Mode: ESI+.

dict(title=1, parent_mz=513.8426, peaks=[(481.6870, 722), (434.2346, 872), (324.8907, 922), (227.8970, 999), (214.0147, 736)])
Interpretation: Reads as inorganic or metal-containing ion. RT = 2.9 min Collision energy 21.

dict(title=2, parent_mz=279.1590, peaks=[(279.1583, 99, "precursor"), (251.0704, 70), (223.0748, 87), (187.9815, 68), (167.0335, 129, "C8H7O4+"), (164.9984, 63), (149.0234, 999, "C8H5O3+"), (117.9486, 74), (80.9478, 81), (70.0984, 78), (69.9702, 69), (57.0700, 189, "C4H9+")])
Interpretation: The ion is C16H23O4+. This scan alone may not settle the call. RT = 2.9 min Collision energy 21.
Possible structures for C16H22O4 [M+H]+ (probability): O=C1CCC2(CC1)OOC1(O2)C2CC3CC(C2)CC1C3 0.06; Diisobutyl phthalate, CC(C)COC(=O)c1ccccc1C(=O)OCC(C)C 0.04; other 0.90

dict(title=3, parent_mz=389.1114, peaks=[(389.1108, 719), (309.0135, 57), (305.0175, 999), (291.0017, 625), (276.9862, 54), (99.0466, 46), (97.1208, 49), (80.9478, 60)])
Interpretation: Reads as metal adduct ion. RT = 2.9 min Collision energy 21.

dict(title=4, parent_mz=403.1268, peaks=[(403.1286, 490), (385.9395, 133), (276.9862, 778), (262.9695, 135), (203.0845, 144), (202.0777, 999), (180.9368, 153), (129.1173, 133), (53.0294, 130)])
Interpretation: Ranked ion formulas (unconfirmed): C22H28BrO2+ (55% of fragment height); C16H24N2O8P+ (55% of fragment height). RT = 2.9 min Collision energy 21.

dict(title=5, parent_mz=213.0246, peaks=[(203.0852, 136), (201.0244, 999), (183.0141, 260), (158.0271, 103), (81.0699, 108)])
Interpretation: Precursor loses CH2O to 183.0141. Ranked ion formulas (unconfirmed): C6H13O4S2+ (73% of fragment height); C9H10ClN2S+ (53% of fragment height). RT = 2.9 min Collision energy 21.

dict(title=6, parent_mz=209.1900, peaks=[(209.1899, 999, "precursor"), (153.1274, 68, "C10H17O+"), (152.9822, 23), (135.1167, 28, "C10H15+"), (133.9576, 24), (131.1494, 25), (97.0646, 27, "C6H9O+"), (95.0858, 34, "C7H11+"), (79.9103, 27), (76.9861, 24), (76.9832, 25)])
Interpretation: Ion formula probably C14H25O+. The spectrum may be mixed. RT = 2.9 min Collision energy 21.

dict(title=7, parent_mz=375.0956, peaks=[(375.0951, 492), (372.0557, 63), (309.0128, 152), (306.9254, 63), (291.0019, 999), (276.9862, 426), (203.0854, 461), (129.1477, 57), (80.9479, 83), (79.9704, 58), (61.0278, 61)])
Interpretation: Ranked ion formulas (unconfirmed): C20H24BrO2+ (55% of fragment height). RT = 2.9 min Collision energy 21.

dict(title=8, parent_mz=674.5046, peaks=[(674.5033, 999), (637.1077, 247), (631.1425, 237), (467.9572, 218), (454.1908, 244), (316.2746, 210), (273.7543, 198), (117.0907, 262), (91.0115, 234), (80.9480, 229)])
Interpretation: The ion is C33H72NO12+. This scan alone may not settle the call. Some main peaks are unassigned, so the spectrum may be mixed. RT = 2.9 min Collision energy 21.

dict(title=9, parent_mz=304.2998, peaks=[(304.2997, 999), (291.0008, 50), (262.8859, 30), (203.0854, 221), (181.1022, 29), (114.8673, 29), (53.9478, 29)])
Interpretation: The ion is C21H38N+. This scan alone may not settle the call. RT = 3.0 min Collision energy 21.

dict(title=10, parent_mz=464.3732, peaks=[(436.7388, 184), (271.9840, 158), (112.9138, 172), (80.9481, 181), (74.0964, 999, "C4H12N+")])
Interpretation: Ion formula probably C28H50NO4+. RT = 2.9 min Collision energy 21.

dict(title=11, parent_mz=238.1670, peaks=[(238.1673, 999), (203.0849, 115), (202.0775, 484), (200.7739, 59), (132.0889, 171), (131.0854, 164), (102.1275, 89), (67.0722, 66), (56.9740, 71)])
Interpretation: Ion formula probably C18H21+. The selected precursor is its M+1 isotope peak. RT = 2.9 min Collision energy 21.

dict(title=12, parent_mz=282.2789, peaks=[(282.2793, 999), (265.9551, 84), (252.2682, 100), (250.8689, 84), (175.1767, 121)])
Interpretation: Ion formula probably C18H36NO+. Another ion of the same compound would help confirm this. RT = 2.9 min Collision energy 21.

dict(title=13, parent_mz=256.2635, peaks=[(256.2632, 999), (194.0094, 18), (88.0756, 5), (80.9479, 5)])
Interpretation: The ion is C16H34NO+. This scan alone may not settle the call. RT = 2.9 min Collision energy 21.

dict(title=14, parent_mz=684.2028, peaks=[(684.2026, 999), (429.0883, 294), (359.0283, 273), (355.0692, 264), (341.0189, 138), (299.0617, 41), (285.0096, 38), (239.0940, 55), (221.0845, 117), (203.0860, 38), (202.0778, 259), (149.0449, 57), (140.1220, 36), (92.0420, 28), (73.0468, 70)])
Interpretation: Reads as siloxane background ion. RT = 2.9 min Collision energy 21.

dict(title=15, parent_mz=492.4046, peaks=[(407.1483, 85), (326.3727, 91), (311.8684, 101), (184.0733, 192, "C9H12O4+•"), (176.2184, 89), (166.0043, 89), (117.1385, 81), (102.1277, 999, "C6H16N+")])
Interpretation: Ion formula probably C30H54NO4+. This scan alone may not settle the call. RT = 3.0 min Collision energy 21.

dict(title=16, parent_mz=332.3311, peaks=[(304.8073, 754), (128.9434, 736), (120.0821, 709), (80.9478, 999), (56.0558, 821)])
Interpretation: Ion formula probably C23H42N+. Some main peaks are unassigned, so the spectrum may be mixed. RT = 2.9 min Collision energy 21.

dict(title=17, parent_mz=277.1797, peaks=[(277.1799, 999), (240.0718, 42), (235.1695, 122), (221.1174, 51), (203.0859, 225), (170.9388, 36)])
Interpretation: The ion is C17H25O3+. This scan alone may not settle the call. RT = 2.9 min Collision energy 21.

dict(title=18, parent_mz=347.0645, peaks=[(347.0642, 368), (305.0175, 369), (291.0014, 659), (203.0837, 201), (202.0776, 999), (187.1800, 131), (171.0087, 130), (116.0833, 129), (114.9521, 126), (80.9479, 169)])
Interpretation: Reads as metal adduct ion. RT = 2.9 min Collision energy 21.

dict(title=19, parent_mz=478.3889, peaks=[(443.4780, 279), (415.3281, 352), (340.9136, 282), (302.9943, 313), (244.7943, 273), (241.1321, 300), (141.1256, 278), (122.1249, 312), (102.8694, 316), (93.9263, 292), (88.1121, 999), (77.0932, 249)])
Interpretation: Ion formula probably C29H52NO4+. Some main peaks are unassigned, so the spectrum may be mixed. RT = 3.0 min Collision energy 21.

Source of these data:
Organism or sample type: Homo sapiens; human cytomegalovirus
Instrument: Thermo Orbitrap Exploris 240
Study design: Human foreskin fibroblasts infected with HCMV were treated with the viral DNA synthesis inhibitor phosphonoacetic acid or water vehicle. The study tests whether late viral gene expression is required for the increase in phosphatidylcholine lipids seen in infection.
Method: positive mode, reversed phase C18
Strain: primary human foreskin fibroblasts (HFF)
Treatment: HCMV infection with vehicle (water)
Time: 72 hours post infection
Material: cultured primary fibroblast cells
Study: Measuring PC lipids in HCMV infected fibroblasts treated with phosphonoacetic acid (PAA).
